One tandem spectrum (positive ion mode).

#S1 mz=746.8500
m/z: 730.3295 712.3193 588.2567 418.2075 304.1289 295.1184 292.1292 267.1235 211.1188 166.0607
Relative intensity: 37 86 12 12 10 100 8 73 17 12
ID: Not annotated. Eluted at 452 s.

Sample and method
Sample origin: Theonella swinhoei
MS platform: Q Exactive
Preparation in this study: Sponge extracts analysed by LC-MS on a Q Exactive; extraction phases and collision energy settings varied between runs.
Material: sponge tissue
Dataset: Theonella swinhoei (white chemotype)
